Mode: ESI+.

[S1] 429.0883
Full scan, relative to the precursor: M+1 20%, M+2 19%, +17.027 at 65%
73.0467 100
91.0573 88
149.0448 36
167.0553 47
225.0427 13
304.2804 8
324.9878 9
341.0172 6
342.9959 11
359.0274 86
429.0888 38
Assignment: Likely siloxane background ion. Estimated probability 0.95. It comes off at 772 s. Collision energy 40.

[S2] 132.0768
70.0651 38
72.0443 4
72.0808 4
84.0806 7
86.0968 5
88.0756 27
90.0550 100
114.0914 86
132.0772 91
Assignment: Likely Creatine, CN(CC(=O)O)C(=N)N (C4H9N3O2, [M+H]+). The spectrum may be mixed. It comes off at 775 s. Collision energy 40.

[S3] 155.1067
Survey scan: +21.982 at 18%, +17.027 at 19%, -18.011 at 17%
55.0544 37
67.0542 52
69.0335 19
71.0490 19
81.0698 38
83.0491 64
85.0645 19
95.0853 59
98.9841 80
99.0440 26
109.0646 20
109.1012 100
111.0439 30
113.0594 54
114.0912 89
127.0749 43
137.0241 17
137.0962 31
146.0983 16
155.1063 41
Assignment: C9H15O2+; most likely C9H14O2 as [M+H]+. No structure assigned. Estimated probability 0.89. It comes off at 774 s. Collision energy 40.
Peak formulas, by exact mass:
  155.1063 = precursor
  137.0962 = C9H13O+ loss of H2O
  127.0749 = C7H11O2+ loss of C2H4
  113.0594 = C6H9O2+ loss of C3H6
  111.0439 = C6H7O2+ loss of C3H8
  109.1012 = C8H13+ loss of CH2O2
  109.0646 = C7H9O+ loss of C2H6O
  99.0440 = C5H7O2+ loss of C4H8
  95.0853 = C7H11+ loss of C2H4O2
  85.0645 = C5H9O+ loss of C4H6O
  83.0491 = C5H7O+ loss of C4H8O
  81.0698 = C6H9+ loss of C3H6O2
  71.0490 = C4H7O+ loss of C5H8O
  69.0335 = C4H5O+ loss of C5H10O
  67.0542 = C5H7+ loss of C4H8O2
  55.0544 = C4H7+

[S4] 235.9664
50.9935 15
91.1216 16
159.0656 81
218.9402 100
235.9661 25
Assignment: Best ion formula, uncertain: C5H7BrN3O3+. The spectrum may be mixed. It comes off at 775 s. Collision energy 40.

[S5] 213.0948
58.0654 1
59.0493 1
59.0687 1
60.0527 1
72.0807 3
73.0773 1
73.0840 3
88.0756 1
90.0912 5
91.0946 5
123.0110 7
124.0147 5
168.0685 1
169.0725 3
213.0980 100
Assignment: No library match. Formula: undetermined. Small ions: 90.0912 C4H12NO+, 88.0756 C4H10NO+, 59.0493 C3H7O+, 58.0654 C3H8N+. The spectrum may be mixed. It comes off at 770 s. Collision energy 40.

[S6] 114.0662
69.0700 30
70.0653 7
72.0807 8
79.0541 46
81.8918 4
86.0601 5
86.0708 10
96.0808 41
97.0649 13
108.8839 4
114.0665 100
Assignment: Composition C4H8N3O+; not identified further. This ion alone may not settle the call. The spectrum may be mixed. It comes off at 773 s. Collision energy 40.

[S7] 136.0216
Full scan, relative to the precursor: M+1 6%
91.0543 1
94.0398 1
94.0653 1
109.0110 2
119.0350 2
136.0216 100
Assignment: Best ion formula, uncertain: C7H6NS+. It comes off at 769 s. Collision energy 40.

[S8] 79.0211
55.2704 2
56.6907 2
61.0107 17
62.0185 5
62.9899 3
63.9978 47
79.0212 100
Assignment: [M+H]+ of C2H6OS; best candidate, uncertain: Dimethyl sulfoxide, C[S+](C)[O-]. Estimated probability 0.65. It comes off at 771 s. Collision energy 40.
Candidates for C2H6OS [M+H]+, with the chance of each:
  Dimethyl sulfoxide, C[S+](C)[O-] (65%)
  not listed (35%)
Peak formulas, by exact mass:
  79.0212 = precursor
  62.9899 = CH3OS+ loss of CH4
  61.0107 = C2H5S+ loss of H2O

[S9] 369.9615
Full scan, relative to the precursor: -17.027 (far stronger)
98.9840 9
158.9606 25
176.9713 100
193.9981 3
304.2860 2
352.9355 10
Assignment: Likely inorganic or metal-containing ion. Estimated probability 0.80. It comes off at 767 s. Collision energy 40.

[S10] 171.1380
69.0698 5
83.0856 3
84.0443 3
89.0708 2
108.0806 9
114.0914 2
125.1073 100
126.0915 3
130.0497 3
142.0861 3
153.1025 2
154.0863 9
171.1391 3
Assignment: Best ion formula, uncertain: C10H19O2+. The spectrum may be mixed. It comes off at 770 s. Collision energy 40.

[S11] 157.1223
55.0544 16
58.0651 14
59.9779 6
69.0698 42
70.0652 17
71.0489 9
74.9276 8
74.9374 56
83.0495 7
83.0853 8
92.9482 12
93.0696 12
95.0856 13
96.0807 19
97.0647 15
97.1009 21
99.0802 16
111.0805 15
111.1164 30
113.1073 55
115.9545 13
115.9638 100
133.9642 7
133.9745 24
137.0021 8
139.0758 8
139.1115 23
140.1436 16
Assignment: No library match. Formula: undetermined. Small ions: 139.1115 C9H15O+, 113.1073 C6H13N2+, 111.1164 C8H15+, 111.0805 C7H11O+, 99.0802 C6H11O+, 97.1009 C7H13+, 97.0647 C6H9O+, 96.0807 C6H10N+, 95.0856 C7H11+, 83.0853 C6H11+, 83.0495 C5H7O+, 71.0489 C4H7O+, 69.0698 C5H9+, 55.0544 C4H7+. The spectrum may be mixed. It comes off at 770 s. Collision energy 40.

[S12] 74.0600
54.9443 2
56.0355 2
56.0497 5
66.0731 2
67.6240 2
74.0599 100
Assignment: C3H8NO+; most likely C3H7NO as [M+H]+. No structure assigned. The spectrum may be mixed. It comes off at 771 s. Collision energy 40.

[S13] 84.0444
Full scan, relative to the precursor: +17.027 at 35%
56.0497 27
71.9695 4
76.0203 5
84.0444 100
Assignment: C4H6NO+; most likely C4H5NO as [M+H]+. No structure assigned. Estimated probability 0.83. It comes off at 767 s. Collision energy 40.
Peak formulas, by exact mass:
  84.0444 = precursor
  56.0497 = C3H6N+ loss of CO

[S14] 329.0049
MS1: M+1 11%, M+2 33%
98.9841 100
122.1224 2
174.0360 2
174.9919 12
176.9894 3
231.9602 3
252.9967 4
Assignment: Composition C9H19Cl3O4P+; not identified further. Likely class: Organic phosphoric acids and derivatives. The selected precursor is its M+2 isotope peak. Estimated probability 0.96. It comes off at 769 s. Collision energy 40.

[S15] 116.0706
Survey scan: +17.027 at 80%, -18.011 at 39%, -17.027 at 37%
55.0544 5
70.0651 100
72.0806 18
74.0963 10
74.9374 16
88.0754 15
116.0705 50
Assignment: Likely Proline, O=C(O)C1CCCN1 or a close isomer (C5H9NO2, [M+H]+). Likely class: Carboxylic acids and derivatives. Estimated probability 0.78. It comes off at 769 s. Collision energy 40.
Candidates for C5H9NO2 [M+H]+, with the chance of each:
  Proline, O=C(O)C1CCCN1 (39%)
  2-(prop-1-enylamino)acetic acid, CC=CNCC(=O)O (3%)
  not listed (58%)
Peak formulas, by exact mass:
  116.0705 = precursor
  88.0754 = C4H10NO+ loss of CO
  72.0806 = C4H10N+ loss of CO2
  70.0651 = C4H8N+ loss of CH2O2
  55.0544 = C4H7+ loss of CH3NO2

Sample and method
MS platform: Thermo Q Exactive HF-X Orbitrap
Sample metadata: method: data-dependent MS/MS, positive mode; run type: pooled QC; material: Brain; chromatography: HILIC; SeQuant ZIC- pHILIC (150 x 2.1mm,5um)
Project: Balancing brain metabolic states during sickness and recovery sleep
